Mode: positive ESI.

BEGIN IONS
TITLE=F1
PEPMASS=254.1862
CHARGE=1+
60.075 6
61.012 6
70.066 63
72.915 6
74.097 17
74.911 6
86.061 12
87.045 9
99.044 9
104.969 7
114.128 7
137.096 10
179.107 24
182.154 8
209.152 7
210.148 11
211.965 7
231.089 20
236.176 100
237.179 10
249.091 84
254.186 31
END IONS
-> Ion formula probably C13H24N3O2+. Confidence 0.55. It comes off at 182 s.
Peaks: 70.066 C4H8N+ | 74.097 C4H12N+ | 86.061 C4H8NO+ | 87.045 C4H7O2+ | 99.044 C5H7O2+ | 114.128 C7H16N+ | 137.096 C9H13O+ | 179.107 C11H15O2+ loss of C2H9N3 | 182.154 C11H20NO+ loss of C2H4N2O | 236.176 C13H22N3O+ loss of H2O | 254.186 C13H24N3O2+ precursor

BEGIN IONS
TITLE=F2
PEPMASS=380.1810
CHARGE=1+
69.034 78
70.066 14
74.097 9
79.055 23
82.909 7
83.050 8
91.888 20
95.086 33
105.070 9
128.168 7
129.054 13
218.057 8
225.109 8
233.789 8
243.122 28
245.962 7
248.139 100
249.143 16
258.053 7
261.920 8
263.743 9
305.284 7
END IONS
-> Ion formula probably C18H26N3O6+. Confidence 0.50. It comes off at 180 s.
Ranked candidates for C18H25N3O6 [M+H]+: CCCCCC(=O)Cc1cnc2ccn(C3OC(CO)C(O)C3O)c(=O)n12 0.35 | not listed 0.65
Peaks: 69.034 C4H5O+ | 70.066 C4H8N+ | 74.097 C4H12N+ | 79.055 C6H7+ | 83.050 C5H7O+ | 95.086 C7H11+ | 105.070 C8H9+ | 129.054 C6H9O3+ | 218.057 C10H8N3O3+ | 225.109 C7H17N2O6+ | 243.122 C12H19O5+ | 248.139 C13H18N3O2+

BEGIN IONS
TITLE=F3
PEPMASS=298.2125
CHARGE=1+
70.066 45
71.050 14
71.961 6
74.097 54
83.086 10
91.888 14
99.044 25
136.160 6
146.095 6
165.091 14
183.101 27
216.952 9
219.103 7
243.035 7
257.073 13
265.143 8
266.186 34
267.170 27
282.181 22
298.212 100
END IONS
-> Neutral losses: CH5N to 267.170, CH4O to 266.186, C6H10O5 to 136.160. Fragments with one fitting formula: 99.044 C5H7O2+, 83.086 C6H11+. It comes off at 179 s.

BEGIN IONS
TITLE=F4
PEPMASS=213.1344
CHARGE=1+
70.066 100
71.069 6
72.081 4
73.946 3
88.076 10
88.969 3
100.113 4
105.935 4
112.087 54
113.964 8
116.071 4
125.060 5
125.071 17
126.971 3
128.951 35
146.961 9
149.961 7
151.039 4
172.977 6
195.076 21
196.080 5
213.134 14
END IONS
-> C9H17N4O2+; most likely C9H16N4O2 as [M+H]+. No structure assigned. Likely class: Carboxylic acids and derivatives. Confidence 0.77. It comes off at 24 s.
Peaks: 70.066 C4H8N+ | 88.076 C4H10NO+ | 112.087 C5H10N3+ | 125.060 C7H9O2+ loss of C2H8N4 | 125.071 C6H9N2O+ loss of C3H8N2O | 213.134 C9H17N4O2+ precursor

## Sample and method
Sample origin: Homo sapiens
Acquired on: Q Exactive
Study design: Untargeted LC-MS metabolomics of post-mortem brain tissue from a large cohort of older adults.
Material: brain tissue
Data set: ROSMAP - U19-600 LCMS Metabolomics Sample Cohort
